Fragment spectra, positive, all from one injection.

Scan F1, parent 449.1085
dominant [70-100%] at m/z 287.057 [C15H11O6+].
minor [10-30%] at m/z 288.061.
trace [0-10%] at m/z 136.973 [C2HO7+],318.494,327.498.
Which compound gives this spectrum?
Ion formula C21H21O11+; adduct and structure open. Confidence 0.98. RT 107 s.
Candidates for C21H20O11 [M+H]+, with the chance of each: 0.30 Cyanidin 3-Galactoside, [O-]c1cc(-c2[o+]c3cc(O)cc(O)c3cc2OC2OC(CO)C(O)C(O)C2O)ccc1O; 0.08 Luteolin-7-glucoside, O=c1cc(-c2ccc(O)c(O)c2)oc2cc(OC3OC(CO)C(O)C(O)C3O)cc(O)c12; 0.06 Kaempferol-3-O-glucoside, O=c1c(OC2OC(CO)C(O)C(O)C2O)c(-c2ccc(O)cc2)oc2cc(O)cc(O)c12; 0.56 something else

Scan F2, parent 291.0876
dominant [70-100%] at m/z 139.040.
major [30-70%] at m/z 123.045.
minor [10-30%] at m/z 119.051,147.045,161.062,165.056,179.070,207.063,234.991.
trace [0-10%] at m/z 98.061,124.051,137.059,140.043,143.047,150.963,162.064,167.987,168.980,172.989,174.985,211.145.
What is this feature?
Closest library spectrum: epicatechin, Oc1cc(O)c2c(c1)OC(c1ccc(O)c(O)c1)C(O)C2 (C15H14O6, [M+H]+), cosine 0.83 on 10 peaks; too weak to name it. By mass alone: 123.045 C7H7O2+, 98.061 C5H8NO+. RT 125 s.

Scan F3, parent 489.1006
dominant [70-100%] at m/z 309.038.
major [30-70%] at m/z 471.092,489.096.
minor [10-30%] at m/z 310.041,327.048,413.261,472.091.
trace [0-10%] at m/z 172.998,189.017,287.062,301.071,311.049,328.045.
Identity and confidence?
Formula candidates: C18H21N2O14+ (80% of fragment height); C14H27NaO15P+ (85% of fragment height). Neutral losses: H2O to 471.092, C6H10O5 to 327.048, C6H12O6 to 309.038. RT 146 s.

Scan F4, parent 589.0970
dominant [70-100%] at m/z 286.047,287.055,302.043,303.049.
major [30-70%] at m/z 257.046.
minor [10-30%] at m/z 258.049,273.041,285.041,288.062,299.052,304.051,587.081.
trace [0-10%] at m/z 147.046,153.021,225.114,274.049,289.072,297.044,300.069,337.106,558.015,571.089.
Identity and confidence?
Formula candidates: C28H22NaO13+ (95% of fragment height). RT 240 s.

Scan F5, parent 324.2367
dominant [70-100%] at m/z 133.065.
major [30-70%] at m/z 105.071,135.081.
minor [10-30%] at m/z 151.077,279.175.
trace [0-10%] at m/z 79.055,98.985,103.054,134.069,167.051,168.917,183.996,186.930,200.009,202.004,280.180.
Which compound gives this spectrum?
Formula candidates: C19H34NOS+ (49% of fragment height). By mass alone: 105.071 C8H9+. RT 260 s.

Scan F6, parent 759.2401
dominant [70-100%] at m/z 391.117 [C21H20NaO6+].
minor [10-30%] at m/z 392.117 [C28H17NaO+•],622.033.
trace [0-10%] at m/z 107.969,177.057 [C10H9O3+],365.132,428.116,437.199,549.090,677.204.
Best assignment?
Tentatively curcumin, COc1cc(C=CC(=O)CC(=O)C=Cc2ccc(O)c(OC)c2)ccc1O (C21H20O6, [2M+Na]+). Another ion of the same compound would help confirm this. Confidence 0.64. RT 273 s.

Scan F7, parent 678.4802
dominant [70-100%] at m/z 89.062,133.087 [C6H13O3+],622.027.
major [30-70%] at m/z 177.114 [C8H17O4+],247.207 [C17H27O+],291.234 [C19H31O2+].
minor [10-30%] at m/z 107.968,147.083,149.096 [C10H13O+],165.090,191.107 [C12H15O2+],248.208,289.254 [C20H33O+],292.241 [C19H32O2+•],337.103,661.454 [C35H65O11+],678.478 [C35H68NO11+ precursor].
Which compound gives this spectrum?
Likely formula C35H64O11 ([M+NH4]+, ion C35H68NO11+). Confidence 0.92. RT 322 s.
Candidates for C35H64O11 [M+NH4]+, with the chance of each: 0.46 CCCCCCCCCc1ccc(OCCOCCOCCOCCOCCOCCOCCOCCOCCOCCO)cc1; 0.11 CCCCCCCCCc1ccccc1OCCOCCOCCOCCOCCOCCOCCOCCOCCOCCO; 0.43 something else

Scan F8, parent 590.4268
dominant [70-100%] at m/z 291.234 [C19H31O2+].
major [30-70%] at m/z 107.969,133.087,165.092 [C10H13O2+].
minor [10-30%] at m/z 89.061,123.939,192.948,199.101 [C13H13NO+•],219.068 [C12H11O4+],263.160,287.061,337.108.
What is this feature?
Tentative composition C31H60NO9+. Confidence 0.73. RT 324 s.

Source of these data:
MS platform: impact HD
This injection: material: mixture of 33 dietary reference standards; run type: standard
Data set: Mixture of 33 substrates commonly found in diet - Stability test
Tags: chemical standards, food compounds
Accession: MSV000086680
